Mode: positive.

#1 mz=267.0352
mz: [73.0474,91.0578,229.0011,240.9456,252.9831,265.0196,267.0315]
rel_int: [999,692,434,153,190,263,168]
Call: Likely siloxane background ion. A better scan would help confirm this. RT = 1.7 min

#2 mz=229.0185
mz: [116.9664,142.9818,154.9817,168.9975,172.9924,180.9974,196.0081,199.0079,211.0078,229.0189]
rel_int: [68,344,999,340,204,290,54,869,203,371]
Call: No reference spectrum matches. Formula: undetermined. Neutral losses: H2O to 211.0078, CH2O to 199.0079, C2H4O2 to 168.9975. RT = 1.5 min

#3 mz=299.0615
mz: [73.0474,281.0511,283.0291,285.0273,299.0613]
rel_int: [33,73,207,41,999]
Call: Likely metal adduct ion. RT = 1.7 min

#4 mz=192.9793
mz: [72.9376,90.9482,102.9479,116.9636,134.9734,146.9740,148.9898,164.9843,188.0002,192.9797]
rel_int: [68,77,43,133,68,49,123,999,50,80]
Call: Likely inorganic or metal-containing ion. RT = 1.7 min

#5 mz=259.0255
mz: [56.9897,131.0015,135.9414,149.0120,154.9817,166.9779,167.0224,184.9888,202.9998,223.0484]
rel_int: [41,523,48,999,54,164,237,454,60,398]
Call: Likely metal adduct ion. RT = 1.6 min

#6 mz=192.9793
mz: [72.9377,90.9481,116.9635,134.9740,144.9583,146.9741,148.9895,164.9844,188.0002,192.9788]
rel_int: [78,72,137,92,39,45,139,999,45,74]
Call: Likely inorganic or metal-containing ion. RT = 1.6 min

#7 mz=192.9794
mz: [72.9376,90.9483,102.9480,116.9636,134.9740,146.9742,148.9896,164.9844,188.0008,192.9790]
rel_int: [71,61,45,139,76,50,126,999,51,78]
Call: Likely inorganic or metal-containing ion. RT = 1.5 min

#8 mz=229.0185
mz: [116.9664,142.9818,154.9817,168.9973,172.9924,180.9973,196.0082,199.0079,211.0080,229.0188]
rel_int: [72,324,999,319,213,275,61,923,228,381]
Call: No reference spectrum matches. Formula: undetermined. Neutral losses: H2O to 211.0080, CH2O to 199.0079, C2H4O2 to 168.9973. RT = 1.7 min

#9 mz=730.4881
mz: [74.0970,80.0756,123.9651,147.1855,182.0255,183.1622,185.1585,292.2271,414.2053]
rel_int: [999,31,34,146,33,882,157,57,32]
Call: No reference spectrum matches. Ranked ion formulas (unconfirmed): C42H68NO9+ 0.60. Top candidate: [M+H]+ of C42H67NO9. Under C42H68NO9+: main product ions: 292.2271 C18H30NO2+, 74.0970 C4H12N+. RT = 1.5 min

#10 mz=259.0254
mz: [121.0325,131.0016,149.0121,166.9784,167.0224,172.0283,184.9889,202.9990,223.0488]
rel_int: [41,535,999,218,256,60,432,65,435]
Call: Likely metal adduct ion. RT = 1.7 min

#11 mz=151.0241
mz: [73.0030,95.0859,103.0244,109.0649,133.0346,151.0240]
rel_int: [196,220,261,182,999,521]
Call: Likely inorganic or metal-containing ion. A better scan would help confirm this. RT = 1.7 min

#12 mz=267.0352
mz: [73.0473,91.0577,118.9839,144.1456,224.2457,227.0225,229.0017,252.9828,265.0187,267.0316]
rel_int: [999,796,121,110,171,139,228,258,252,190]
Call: Likely siloxane background ion. A better scan would help confirm this. RT = 1.6 min

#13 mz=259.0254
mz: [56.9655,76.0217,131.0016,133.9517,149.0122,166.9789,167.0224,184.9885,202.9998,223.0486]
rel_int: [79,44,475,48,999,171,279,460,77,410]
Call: Likely metal adduct ion. RT = 1.5 min

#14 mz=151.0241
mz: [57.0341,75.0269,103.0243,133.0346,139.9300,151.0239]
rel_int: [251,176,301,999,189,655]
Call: Likely inorganic or metal-containing ion. A better scan would help confirm this. RT = 1.6 min

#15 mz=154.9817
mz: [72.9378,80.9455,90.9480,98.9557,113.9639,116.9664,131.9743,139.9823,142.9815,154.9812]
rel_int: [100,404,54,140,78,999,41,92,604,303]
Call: Likely inorganic or metal-containing ion. RT = 1.7 min

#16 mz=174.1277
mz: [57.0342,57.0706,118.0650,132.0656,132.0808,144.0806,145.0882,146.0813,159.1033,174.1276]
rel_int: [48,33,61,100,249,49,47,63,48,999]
annotation: [null,"C4H9+","C8H8N+ loss of C4H8",null,"C9H10N+ loss of C3H6","C10H10N+ loss of C2H6","C10H11N+•",null,null,"C12H16N+ (precursor)"]
Call: Likely 2,2,4-Trimethyl-1,2-dihydroquinoline, CC1=CC(C)(C)Nc2ccccc21 (C12H15N, [M+H]+). RT = 1.5 min.
Structure candidates for C12H15N [M+H]+, most likely first: 2,2,4-Trimethyl-1,2-dihydroquinoline, CC1=CC(C)(C)Nc2ccccc21: 0.81; none of these: 0.19

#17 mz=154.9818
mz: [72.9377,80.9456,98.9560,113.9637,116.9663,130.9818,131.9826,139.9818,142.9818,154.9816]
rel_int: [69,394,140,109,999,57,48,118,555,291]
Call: Likely inorganic or metal-containing ion. RT = 1.5 min

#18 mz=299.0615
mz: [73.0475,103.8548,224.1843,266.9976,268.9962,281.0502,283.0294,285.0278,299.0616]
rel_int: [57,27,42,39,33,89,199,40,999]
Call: Likely metal adduct ion. RT = 1.5 min

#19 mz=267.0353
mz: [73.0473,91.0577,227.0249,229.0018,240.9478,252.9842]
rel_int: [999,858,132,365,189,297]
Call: Likely siloxane background ion. A better scan would help confirm this. RT = 1.5 min

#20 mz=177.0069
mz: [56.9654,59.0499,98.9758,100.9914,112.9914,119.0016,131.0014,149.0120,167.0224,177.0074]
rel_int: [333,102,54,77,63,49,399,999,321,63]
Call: Reads as calcium adduct ion (CaC4H9O5+). RT = 1.7 min

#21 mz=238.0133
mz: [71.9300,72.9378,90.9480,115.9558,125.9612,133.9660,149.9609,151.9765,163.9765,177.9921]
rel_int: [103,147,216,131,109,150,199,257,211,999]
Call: Likely inorganic or metal-containing ion. RT = 1.5 min

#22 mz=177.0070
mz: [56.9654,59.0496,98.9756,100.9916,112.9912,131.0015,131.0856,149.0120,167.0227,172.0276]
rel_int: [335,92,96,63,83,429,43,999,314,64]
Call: Reads as calcium adduct ion (CaC4H9O5+). RT = 1.5 min

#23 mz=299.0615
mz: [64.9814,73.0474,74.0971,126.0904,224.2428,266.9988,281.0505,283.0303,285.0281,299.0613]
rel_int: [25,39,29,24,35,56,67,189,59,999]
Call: Likely metal adduct ion. RT = 1.6 min

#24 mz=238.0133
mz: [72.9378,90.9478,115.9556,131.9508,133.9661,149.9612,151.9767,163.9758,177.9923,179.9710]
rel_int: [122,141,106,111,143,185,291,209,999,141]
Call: Likely inorganic or metal-containing ion. RT = 1.6 min

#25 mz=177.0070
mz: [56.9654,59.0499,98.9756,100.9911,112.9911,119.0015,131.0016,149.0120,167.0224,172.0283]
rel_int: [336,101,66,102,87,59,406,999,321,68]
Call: Reads as calcium adduct ion (CaC4H9O5+). RT = 1.6 min

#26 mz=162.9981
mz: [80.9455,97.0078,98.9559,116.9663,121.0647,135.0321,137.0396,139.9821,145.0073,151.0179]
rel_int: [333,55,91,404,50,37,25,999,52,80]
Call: Likely inorganic or metal-containing ion. RT = 1.5 min

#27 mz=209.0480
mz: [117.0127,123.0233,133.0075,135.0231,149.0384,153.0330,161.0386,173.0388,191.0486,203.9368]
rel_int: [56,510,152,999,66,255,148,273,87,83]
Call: Reads as calcium adduct ion (CaC9H13O3+). RT = 1.7 min

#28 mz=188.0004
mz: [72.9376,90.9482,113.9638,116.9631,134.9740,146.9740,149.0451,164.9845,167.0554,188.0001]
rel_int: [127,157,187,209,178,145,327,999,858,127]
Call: Likely inorganic or metal-containing ion. RT = 1.7 min

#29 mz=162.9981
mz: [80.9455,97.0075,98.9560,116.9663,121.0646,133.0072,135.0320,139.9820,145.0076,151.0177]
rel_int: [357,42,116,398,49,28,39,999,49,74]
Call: Likely inorganic or metal-containing ion. RT = 1.7 min

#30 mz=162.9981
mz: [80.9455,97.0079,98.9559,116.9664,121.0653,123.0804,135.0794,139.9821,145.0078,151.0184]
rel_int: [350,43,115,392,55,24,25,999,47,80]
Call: Likely inorganic or metal-containing ion. A better scan would help confirm this. RT = 1.6 min

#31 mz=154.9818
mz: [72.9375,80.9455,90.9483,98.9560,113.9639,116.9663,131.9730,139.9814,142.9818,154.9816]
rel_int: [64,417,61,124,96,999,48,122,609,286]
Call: Likely inorganic or metal-containing ion. RT = 1.6 min

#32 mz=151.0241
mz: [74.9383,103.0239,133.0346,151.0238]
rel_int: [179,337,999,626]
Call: Likely inorganic or metal-containing ion. A better scan would help confirm this. RT = 1.5 min

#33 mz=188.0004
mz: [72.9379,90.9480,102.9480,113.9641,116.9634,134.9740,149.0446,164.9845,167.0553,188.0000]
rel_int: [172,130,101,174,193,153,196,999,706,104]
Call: Likely inorganic or metal-containing ion. RT = 1.5 min

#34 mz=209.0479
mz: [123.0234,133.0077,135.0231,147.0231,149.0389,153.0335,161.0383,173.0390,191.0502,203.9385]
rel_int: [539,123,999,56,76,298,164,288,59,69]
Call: Reads as calcium adduct ion (CaC9H13O3+). RT = 1.6 min

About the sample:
MS platform: Q Exactive HF
Run type: blank
Dataset: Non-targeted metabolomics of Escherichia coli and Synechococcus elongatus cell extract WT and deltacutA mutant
Keywords: CutA, PII-like
